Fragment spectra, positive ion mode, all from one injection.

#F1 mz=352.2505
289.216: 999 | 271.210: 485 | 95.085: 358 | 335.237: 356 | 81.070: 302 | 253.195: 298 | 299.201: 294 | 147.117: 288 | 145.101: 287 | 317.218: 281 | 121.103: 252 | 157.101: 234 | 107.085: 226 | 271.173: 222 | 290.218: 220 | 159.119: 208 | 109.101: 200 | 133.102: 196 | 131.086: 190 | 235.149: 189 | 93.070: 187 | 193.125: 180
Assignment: Ion C20H34NO4+, likely [M+NH4]+ of C20H30O4; structure open. This scan alone may not settle the call. Retention 277 s.
Peak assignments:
- 81.070: C6H9+
- 93.070: C7H9+
- 95.085: C7H11+
- 107.085: C8H11+
- 109.101: C8H13+
- 131.086: C10H11+
- 133.102: C10H13+
- 145.101: C11H13+
- 147.117: C11H15+
- 157.101: C12H13+
- 235.149: C18H19+
- 253.195: C19H25+ (CH9NO4 lost)
- 289.216: C19H29O2+ (CH5NO2 lost)
- 299.201: C20H27O2+ (2 H2O + NH3 lost)

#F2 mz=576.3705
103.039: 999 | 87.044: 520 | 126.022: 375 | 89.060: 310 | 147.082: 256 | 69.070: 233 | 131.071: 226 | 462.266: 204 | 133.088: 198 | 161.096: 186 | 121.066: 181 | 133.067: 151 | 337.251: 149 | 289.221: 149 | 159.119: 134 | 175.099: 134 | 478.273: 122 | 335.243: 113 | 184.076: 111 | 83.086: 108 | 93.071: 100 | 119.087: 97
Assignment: Best ion formula, uncertain: C29H54NO10+. This scan alone may not settle the call. Retention 278 s.
Peak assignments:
- 69.070: C5H9+
- 83.086: C6H11+
- 87.044: C4H7O2+
- 89.060: C4H9O2+
- 93.071: C7H9+
- 103.039: C4H7O3+
- 131.071: C6H11O3+
- 161.096: C11H13O+
- 175.099: C11H13NO+•
- 184.076: C12H10NO+
- 335.243: C17H35O6+

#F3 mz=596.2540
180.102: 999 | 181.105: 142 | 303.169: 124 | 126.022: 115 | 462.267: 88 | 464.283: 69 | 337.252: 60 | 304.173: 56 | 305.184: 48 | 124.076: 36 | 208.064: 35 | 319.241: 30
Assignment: Best ion formula, uncertain: C26H46NO10S2+. Retention 279 s.
Peak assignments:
- 126.022: C2H8NO3S+
- 180.102: C10H14NO2+
- 337.252: C24H33O+
- 462.267: C22H40NO9+
- 464.283: C22H42NO9+

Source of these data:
Organism or sample type: Mus musculus
MS platform: Q-Exactive
Preparation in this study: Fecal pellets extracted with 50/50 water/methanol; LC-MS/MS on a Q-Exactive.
Genotype: LDLR knockout
Extract: 50/50 water/methanol
Dose: 6 weeks
Setting: In chamber
Treatment: intermittent hypoxia (IHH)
Material: feces
Cage: 6
Time: collection 4
Medium: high-fat diet
Latitude and longitude as deposited: 32.84 N, 117.26 W
Dataset: Mouse Fecal Metabolites
Accession: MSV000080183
